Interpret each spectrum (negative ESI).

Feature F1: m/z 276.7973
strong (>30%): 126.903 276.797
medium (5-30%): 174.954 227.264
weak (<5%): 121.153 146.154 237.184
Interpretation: Reads as inorganic or metal-containing ion. This scan alone may not settle the call. Estimated probability 0.78. Retention time: 5.4 min. CE 25.

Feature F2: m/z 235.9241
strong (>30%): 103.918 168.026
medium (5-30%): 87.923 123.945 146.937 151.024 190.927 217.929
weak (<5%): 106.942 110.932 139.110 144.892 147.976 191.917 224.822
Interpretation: Reads as inorganic or metal-containing ion. Estimated probability 0.80. Retention time: 5.3 min. CE 25.

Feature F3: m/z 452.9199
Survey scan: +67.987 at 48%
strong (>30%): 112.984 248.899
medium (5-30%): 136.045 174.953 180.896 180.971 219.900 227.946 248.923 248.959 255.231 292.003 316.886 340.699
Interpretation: Reads as inorganic or metal-containing ion. Estimated probability 0.80. Retention time: 5.4 min. CE 25.

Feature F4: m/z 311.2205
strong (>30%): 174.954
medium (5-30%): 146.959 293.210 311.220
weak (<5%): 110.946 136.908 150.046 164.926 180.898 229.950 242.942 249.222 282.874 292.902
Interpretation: Best ion formula, uncertain: C18H31O4-. Some main peaks are unassigned, so the spectrum may be mixed. The spectrum may be mixed. Retention time: 5.3 min. CE 25.

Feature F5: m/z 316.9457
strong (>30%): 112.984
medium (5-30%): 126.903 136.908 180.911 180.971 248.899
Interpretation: Reads as inorganic or metal-containing ion. Estimated probability 0.80. The spectrum may be mixed. Retention time: 5.4 min. CE 25.

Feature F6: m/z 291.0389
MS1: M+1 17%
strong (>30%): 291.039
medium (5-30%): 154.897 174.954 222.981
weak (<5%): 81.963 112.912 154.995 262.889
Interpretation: Reads as inorganic or metal-containing ion. Estimated probability 0.80. Retention time: 5.3 min. CE 25.

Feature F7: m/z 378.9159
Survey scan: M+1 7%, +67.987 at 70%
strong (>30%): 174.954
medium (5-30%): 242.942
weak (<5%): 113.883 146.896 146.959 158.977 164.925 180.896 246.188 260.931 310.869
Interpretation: Reads as inorganic or metal-containing ion. Estimated probability 0.80. Retention time: 5.4 min. CE 25.

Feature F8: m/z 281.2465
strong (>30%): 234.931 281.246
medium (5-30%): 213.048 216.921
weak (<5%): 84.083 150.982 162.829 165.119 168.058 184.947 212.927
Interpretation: Reads as inorganic or metal-containing ion. Estimated probability 0.80. The spectrum may be mixed. Retention time: 5.4 min. CE 25.

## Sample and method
Organism: Mus musculus
Acquired on: Thermo Q Exactive Plus Orbitrap
Preparation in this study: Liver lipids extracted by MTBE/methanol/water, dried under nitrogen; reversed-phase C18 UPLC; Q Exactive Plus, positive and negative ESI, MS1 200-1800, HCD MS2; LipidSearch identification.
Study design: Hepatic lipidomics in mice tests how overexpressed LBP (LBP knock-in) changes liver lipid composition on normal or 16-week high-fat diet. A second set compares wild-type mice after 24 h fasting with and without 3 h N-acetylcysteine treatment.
Treatment: high-fat diet
Time: 16 weeks
Genotype: LBP overexpression knock-in (LBP KI/KI)
Method: negative mode, reversed phase C18
Material: liver
Title: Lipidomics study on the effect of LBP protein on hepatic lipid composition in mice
